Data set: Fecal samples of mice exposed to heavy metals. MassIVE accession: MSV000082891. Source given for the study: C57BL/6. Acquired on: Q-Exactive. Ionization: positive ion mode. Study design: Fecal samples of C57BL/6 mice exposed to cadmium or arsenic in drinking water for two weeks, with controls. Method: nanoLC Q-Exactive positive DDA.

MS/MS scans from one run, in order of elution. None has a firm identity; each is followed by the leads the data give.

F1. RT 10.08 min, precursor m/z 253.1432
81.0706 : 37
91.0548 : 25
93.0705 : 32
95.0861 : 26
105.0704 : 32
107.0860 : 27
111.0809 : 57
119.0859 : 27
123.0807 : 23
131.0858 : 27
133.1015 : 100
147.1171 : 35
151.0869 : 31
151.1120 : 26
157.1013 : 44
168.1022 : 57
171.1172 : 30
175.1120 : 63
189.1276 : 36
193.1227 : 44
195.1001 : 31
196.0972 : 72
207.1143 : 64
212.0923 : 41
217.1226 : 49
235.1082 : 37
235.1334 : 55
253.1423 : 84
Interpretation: Neutral losses: H2O to 235.1334, 2 H2O to 217.1226, C2H4O2 to 193.1227, CH2O2 + H2O to 189.1276. Small ions: 147.1171 C11H15+, 133.1015 C10H13+, 131.0858 C10H11+, 119.0859 C9H11+, 107.0860 C8H11+, 105.0704 C8H9+, 95.0861 C7H11+, 93.0705 C7H9+, 91.0548 C7H7+, 81.0706 C6H9+. Commonly read as 91.0548 (benzyl or tropylium), though other structures fit. Formula: undetermined. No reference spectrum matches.

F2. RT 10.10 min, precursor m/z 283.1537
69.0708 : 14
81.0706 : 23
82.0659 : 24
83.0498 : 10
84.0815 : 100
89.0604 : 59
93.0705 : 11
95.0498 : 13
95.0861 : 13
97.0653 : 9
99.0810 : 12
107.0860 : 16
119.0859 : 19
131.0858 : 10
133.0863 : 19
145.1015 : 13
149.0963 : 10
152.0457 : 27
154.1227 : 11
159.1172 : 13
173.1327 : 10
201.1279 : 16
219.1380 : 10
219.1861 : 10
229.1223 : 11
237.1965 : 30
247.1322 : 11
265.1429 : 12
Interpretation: Neutral losses: H2O to 265.1429, 2 H2O to 247.1322, 3 H2O to 229.1223, CH2O2 + H2O to 219.1380. Small ions: 173.1327 C13H17+, 159.1172 C12H15+, 145.1015 C11H13+, 131.0858 C10H11+, 119.0859 C9H11+, 107.0860 C8H11+, 99.0810 C6H11O+, 97.0653 C6H9O+, 95.0861 C7H11+, 95.0498 C6H7O+, 93.0705 C7H9+, 89.0604 C4H9O2+, 84.0815 C5H10N+, 83.0498 C5H7O+, 82.0659 C5H8N+, 81.0706 C6H9+, 69.0708 C5H9+. Commonly read as 89.0604 (polyethylene glycol unit), 84.0815 (lysine or pipecolate immonium), though other structures fit. Formula: undetermined. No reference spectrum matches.

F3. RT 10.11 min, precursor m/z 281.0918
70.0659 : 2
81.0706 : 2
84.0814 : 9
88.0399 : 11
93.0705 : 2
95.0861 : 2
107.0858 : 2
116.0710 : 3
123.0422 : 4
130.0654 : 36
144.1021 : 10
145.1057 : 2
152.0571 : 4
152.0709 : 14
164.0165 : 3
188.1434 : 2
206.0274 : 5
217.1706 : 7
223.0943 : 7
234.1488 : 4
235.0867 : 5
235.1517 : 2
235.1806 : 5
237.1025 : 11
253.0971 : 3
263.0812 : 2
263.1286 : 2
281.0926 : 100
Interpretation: Neutral losses: CO2 to 237.1025, CH2O2 to 235.0867. Candidate ion formulas, none certain: C16H13N2O3+ 0.91. The first would be C16H12N2O3 as [M+H]+. If C16H13N2O3+: assigned ions: 263.0812 C16H11N2O2+, 253.0971 C15H13N2O2+, 237.1025 C15H13N2O+, 235.0867 C15H11N2O+, 130.0654 C9H8N+, 88.0399 C3H6NO2+. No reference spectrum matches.

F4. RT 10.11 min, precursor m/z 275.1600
60.0453 : 93 C2H6NO+
70.0659 : 23 C4H8N+
71.0500 : 16 C4H7O+
72.0816 : 100 C4H10N+
81.0705 : 23 C6H9+
84.0814 : 29 C5H10N+
93.0704 : 20 C7H9+
95.0861 : 38 C7H11+
97.0654 : 25 C6H9O+
104.0534 : 20
107.0860 : 18 C8H11+
116.0710 : 74 C5H10NO2+
117.0551 : 15 C5H9O3+
118.0866 : 90 C5H12NO2+
119.0857 : 18 C9H11+
121.1015 : 23 C9H13+
123.0807 : 23 C8H11O+
130.0865 : 82 C6H12NO2+
133.1014 : 27 C10H13+
158.0815 : 31 C7H12NO3+
161.0963 : 16 C11H13O+
161.1326 : 22
172.1123 : 32
175.1120 : 16
193.1226 : 19
203.1433 : 17
221.1535 : 19
229.1336 : 18
Interpretation: Tentatively CCCC(=O)NC(CO)C(=O)NC(C(=O)O)C(C)C or a related isomer (C12H22N2O5, [M+H]+). Class: Carboxylic acids and derivatives.
Possible structures for C12H22N2O5 [M+H]+ (probability): CCCC(=O)NC(CO)C(=O)NC(C(=O)O)C(C)C: 0.35; CC(C)C(=O)NC(CO)C(=O)NC(C(=O)O)C(C)C (in silico): 0.05; not listed: 0.60

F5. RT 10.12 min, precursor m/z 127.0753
53.0395 : 3
55.0552 : 6 C4H7+
57.0345 : 12 C3H5O+
57.0709 : 9 C4H9+
67.0551 : 43 C5H7+
69.0344 : 4 C4H5O+
69.0707 : 24 C5H9+
71.0500 : 20 C4H7O+
79.0550 : 17 C6H7+
81.0343 : 11 C5H5O+
81.0706 : 91 C6H9+
82.0659 : 11
83.0499 : 11 C5H7O+
83.0862 : 3
85.0292 : 5 C4H5O2+
85.0655 : 52 C5H9O+
99.0447 : 4 C5H7O2+
99.0810 : 12 C6H11O+
109.0290 : 18
109.0653 : 32 C7H9O+
109.1016 : 100
127.0757 : 24 C7H11O2+ precursor
Interpretation: C7H11O2+; most likely C7H10O2 as [M+H]+. No structure assigned.

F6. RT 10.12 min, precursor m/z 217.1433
55.0552 : 22 C4H7+
57.0344 : 8 C3H5O+
62.0609 : 14
67.0551 : 17 C5H7+
69.0707 : 16 C5H9+
79.0550 : 16 C6H7+
81.0706 : 18 C6H9+
83.0862 : 18 C6H11+
89.0603 : 10 C4H9O2+
93.0705 : 10 C7H9+
97.1018 : 71 C7H13+
107.0860 : 29 C8H11+
111.0445 : 41 C6H7O2+
111.0809 : 10 C7H11O+
111.1173 : 11 C8H15+
121.1016 : 16 C9H13+
125.0965 : 100 C8H13O+
135.0807 : 17 C9H11O+
135.1171 : 8 C10H15+
143.1069 : 12 C8H15O2+
153.0913 : 30 C9H13O2+
155.0705 : 49 C8H11O3+
163.0757 : 11
173.0813 : 53 C8H13O4+
181.0865 : 9
199.0968 : 14
199.1326 : 8 C11H19O3+
217.1429 : 40 C11H21O4+ precursor
Interpretation: Tentatively 10-Methoxy-10-oxodecanoic acid, COC(=O)CCCCCCCCC(=O)O or a related isomer (C11H20O4, [M+H]+).

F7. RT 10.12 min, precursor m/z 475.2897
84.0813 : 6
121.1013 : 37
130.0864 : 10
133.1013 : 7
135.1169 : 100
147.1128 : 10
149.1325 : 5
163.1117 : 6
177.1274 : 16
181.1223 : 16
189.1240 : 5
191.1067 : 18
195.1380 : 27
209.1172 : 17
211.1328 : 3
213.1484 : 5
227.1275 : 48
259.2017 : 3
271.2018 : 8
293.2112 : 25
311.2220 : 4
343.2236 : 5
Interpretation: Small ions: 149.1325 C11H17+, 147.1128 C6H15N2O2+, 135.1169 C10H15+, 133.1013 C10H13+, 121.1013 C9H13+, 84.0813 C5H10N+. Formula: undetermined. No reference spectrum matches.

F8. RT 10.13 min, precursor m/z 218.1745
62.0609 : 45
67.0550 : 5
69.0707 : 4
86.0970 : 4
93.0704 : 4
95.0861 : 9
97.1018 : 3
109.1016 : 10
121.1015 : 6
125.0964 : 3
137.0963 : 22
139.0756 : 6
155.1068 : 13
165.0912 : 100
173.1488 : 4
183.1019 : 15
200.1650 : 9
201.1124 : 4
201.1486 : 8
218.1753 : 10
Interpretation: C11H24NO3+; most likely C11H23NO3 as [M+H]+. No structure assigned. Some main peaks are unassigned, so the spectrum may be mixed.

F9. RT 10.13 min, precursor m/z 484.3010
83.0610 : 1 C4H7N2+
95.0609 : 2 C5H7N2+
110.0716 : 18 C5H8N3+
112.0873 : 4 C5H10N3+
113.0713 : 1
139.1118 : 1 C9H15O+
151.1119 : 1
156.0768 : 26 C6H10N3O2+
193.1226 : 1
211.1327 : 1
253.1412 : 3 C9H21N2O6+
254.1449 : 1
293.2115 : 3 C18H29O3+
420.2863 : 8 C23H38N3O4+
422.3024 : 1
423.2859 : 1
438.2967 : 26 C23H40N3O5+
439.2825 : 2 C23H39N2O6+
440.3128 : 4 C23H42N3O5+
466.2920 : 17 C24H40N3O6+
484.3018 : 100 C24H42N3O7+ precursor
Interpretation: Ion formula probably C24H42N3O7+. Another ion of the same compound would help confirm this.

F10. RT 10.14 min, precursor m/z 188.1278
55.0551 : 4 C4H7+
67.0550 : 5 C5H7+
79.0549 : 6 C6H7+
83.0862 : 10 C6H11+
93.0704 : 5 C7H9+
97.1017 : 26 C7H13+
107.0859 : 31 C8H11+
109.1016 : 4 C8H13+
124.1124 : 12 C8H14N+
125.0963 : 38 C8H13O+
135.0806 : 27 C9H11O+
142.1228 : 23 C8H16NO+
152.1071 : 21 C9H14NO+
153.0911 : 22 C9H13O2+
170.1176 : 100 C9H16NO2+
171.1016 : 3
Interpretation: Tentatively 9-amino-9-oxononanoic acid, NC(=O)CCCCCCCC(=O)O (C9H17NO3, [M+H]+). Class: Fatty Acyls.
Possible structures for C9H17NO3 [M+H]+ (probability): 9-amino-9-oxononanoic acid, NC(=O)CCCCCCCC(=O)O: 0.53; 8-amino-7-oxononanoic acid, CC(N)C(=O)CCCCCC(=O)O: 0.07; 8-amino-2-methyl-8-oxooctanoic acid, CC(CCCCCC(N)=O)C(=O)O: 0.05; not listed: 0.35

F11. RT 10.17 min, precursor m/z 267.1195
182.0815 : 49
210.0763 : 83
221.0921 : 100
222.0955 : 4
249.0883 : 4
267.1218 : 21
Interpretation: Ion formula C12H20NaO5+; adduct and structure open. Another ion of the same compound would help confirm this. Some main peaks are unassigned, so the spectrum may be mixed.

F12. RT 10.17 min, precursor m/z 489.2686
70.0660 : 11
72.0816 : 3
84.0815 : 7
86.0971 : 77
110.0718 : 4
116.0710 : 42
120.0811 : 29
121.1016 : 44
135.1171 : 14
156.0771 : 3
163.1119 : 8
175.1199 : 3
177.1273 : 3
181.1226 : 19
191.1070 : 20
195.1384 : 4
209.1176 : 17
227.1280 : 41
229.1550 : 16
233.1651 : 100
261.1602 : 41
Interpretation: Small ions: 135.1171 C10H15+, 121.1016 C9H13+, 120.0811 C8H10N+, 116.0710 C5H10NO2+, 86.0971 C5H12N+, 84.0815 C5H10N+, 70.0660 C4H8N+. Commonly read as 120.0811 (phenylalanine immonium), 86.0971 (leucine or isoleucine immonium), though other structures fit. Formula: undetermined. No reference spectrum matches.

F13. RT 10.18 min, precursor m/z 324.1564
71.0500 : 13 C4H7O+
81.0705 : 17 C6H9+
84.0815 : 30 C5H10N+
107.0861 : 13 C8H11+
110.0719 : 18 C5H8N3+
120.0812 : 23 C8H10N+
121.1014 : 14 C9H13+
123.1172 : 29 C9H15+
124.0761 : 22 C7H10NO+
134.0815 : 35 C5H12NO3+
137.1328 : 15 C10H17+
142.0267 : 100 C6H6O4+•
147.1172 : 46 C11H15+
156.0771 : 18 C6H10N3O2+
162.0916 : 12 C10H12NO+
164.0708 : 99 C9H10NO2+
165.0746 : 51
165.1277 : 94 C11H17O+
177.0549 : 12 C10H9O3+
182.0816 : 54 C9H12NO3+
183.0851 : 26
190.0981 : 30 C10H12N3O+
191.0816 : 14 C10H11N2O2+
261.0691 : 14
278.0961 : 21
278.2233 : 12
307.1295 : 37 C15H19N2O5+
324.1561 : 64 C15H22N3O5+ precursor
Interpretation: Ion formula probably C15H22N3O5+. This spectrum alone may not be enough to confirm it.
Possible structures for C15H21N3O5 [M+H]+ (probability): Gly-Phe-Thr, CC(O)C(NC(=O)C(Cc1ccccc1)NC(=O)CN)C(=O)O: 0.12; not listed: 0.88

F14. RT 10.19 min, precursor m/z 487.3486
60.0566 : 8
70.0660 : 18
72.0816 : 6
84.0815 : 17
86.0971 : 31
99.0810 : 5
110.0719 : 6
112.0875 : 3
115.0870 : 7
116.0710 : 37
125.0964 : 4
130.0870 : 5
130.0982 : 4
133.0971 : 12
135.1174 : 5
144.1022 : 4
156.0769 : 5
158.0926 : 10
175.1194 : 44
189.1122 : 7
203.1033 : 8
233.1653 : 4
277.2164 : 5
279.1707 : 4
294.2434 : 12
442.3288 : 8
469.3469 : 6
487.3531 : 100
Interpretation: Neutral losses: CH3NO to 442.3288. Small ions: 158.0926 C6H12N3O2+, 156.0769 C6H10N3O2+, 135.1174 C10H15+, 133.0971 C5H13N2O2+, 130.0870 C6H12NO2+, 116.0710 C5H10NO2+, 115.0870 C5H11N2O+, 99.0810 C6H11O+, 86.0971 C5H12N+, 84.0815 C5H10N+, 72.0816 C4H10N+, 70.0660 C4H8N+. Commonly read as 86.0971 (leucine or isoleucine immonium), 84.0815 (lysine or pipecolate immonium), 70.0660 (proline immonium), though other structures fit. Candidate ion formulas, none certain: C24H47N4O6+ 0.11. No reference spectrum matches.

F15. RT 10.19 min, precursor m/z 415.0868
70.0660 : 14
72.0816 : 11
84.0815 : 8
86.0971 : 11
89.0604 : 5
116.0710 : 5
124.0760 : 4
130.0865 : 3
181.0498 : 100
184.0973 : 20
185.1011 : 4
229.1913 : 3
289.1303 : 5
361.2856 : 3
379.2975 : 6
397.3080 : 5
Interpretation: Small ions: 116.0710 C5H10NO2+, 86.0971 C5H12N+, 84.0815 C5H10N+, 72.0816 C4H10N+, 70.0660 C4H8N+. Candidate ion formulas, none certain: C14H21N2NaO9P+ 0.11. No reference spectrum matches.

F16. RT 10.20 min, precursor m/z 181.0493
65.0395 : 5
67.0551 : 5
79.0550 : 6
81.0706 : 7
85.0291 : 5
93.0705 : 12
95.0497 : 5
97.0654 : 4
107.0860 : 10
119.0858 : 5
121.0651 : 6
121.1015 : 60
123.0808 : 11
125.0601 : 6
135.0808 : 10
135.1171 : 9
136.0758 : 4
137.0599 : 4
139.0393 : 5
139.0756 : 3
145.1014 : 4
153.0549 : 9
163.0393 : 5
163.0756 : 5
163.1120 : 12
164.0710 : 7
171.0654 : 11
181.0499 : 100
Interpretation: Ion formula C9H9O4+; adduct and structure open.

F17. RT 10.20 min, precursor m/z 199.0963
69.0707 : 9 C5H9+
72.0815 : 12 C4H10N+
81.0706 : 4
93.0705 : 6 C7H9+
95.0497 : 18
95.0861 : 4
97.0652 : 4
107.0860 : 6
111.0809 : 4
111.1172 : 7
121.1015 : 9
123.0443 : 22
123.0806 : 6
126.1280 : 8
135.0807 : 8
135.1169 : 4
139.0755 : 8
139.1119 : 4
140.0469 : 100 C8H7NNa+
153.0913 : 6
155.0704 : 41
163.0756 : 5
163.1119 : 6
167.0343 : 3
171.1494 : 9
181.0499 : 6
181.0863 : 6
181.1225 : 7
Interpretation: Ion formula probably C9H12N4Na+. Another ion of the same compound would help confirm this.

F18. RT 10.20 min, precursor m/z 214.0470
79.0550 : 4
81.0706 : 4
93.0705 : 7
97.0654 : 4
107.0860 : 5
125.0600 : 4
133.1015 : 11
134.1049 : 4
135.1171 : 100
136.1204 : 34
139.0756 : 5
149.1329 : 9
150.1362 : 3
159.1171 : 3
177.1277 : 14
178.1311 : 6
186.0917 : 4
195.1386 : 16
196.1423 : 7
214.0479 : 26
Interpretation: Formula: undetermined. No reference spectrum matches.

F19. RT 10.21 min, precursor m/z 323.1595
71.0499 : 5 C4H7O+
120.0812 : 10 C8H10N+
124.0760 : 18 C7H10NO+
134.0814 : 19 C5H12NO3+
136.0759 : 5 C8H10NO+
162.0916 : 7 C10H12NO+
164.0707 : 100 C9H10NO2+
182.0814 : 58 C9H12NO3+
Interpretation: Ion formula probably C16H23N2O5+.
